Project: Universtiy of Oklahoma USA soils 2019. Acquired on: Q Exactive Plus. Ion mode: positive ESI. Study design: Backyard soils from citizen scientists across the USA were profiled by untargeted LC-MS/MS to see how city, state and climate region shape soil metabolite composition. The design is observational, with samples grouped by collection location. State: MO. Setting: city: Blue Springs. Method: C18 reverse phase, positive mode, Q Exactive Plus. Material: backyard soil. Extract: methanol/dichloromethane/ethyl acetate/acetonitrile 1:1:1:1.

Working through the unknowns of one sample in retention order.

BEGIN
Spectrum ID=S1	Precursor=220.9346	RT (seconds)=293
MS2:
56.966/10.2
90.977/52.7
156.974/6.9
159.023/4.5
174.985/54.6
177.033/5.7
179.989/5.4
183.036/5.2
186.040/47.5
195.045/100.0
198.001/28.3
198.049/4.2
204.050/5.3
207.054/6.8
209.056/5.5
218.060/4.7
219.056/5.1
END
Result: Reads as inorganic or metal-containing ion. A better scan would help confirm this.

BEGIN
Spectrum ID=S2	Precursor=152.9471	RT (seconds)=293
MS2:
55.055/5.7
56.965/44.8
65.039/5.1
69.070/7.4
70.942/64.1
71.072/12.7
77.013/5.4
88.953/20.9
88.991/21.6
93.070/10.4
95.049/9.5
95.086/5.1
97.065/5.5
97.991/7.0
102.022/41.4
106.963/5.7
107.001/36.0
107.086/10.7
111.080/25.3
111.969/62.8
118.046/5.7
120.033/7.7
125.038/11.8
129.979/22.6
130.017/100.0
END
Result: No formula scored well. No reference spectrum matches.

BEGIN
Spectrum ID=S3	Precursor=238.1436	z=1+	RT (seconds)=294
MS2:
70.083/6.2
109.065/10.3 C7H9O+
136.112/13.8 C9H14N+
137.096/4.7 C9H13O+
148.076/4.3 C9H10NO+
178.123/100.0 C11H16NO+
238.143/76.8 precursor
END
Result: C13H20NO3+; most likely C13H19NO3 as [M+H]+. No structure assigned.
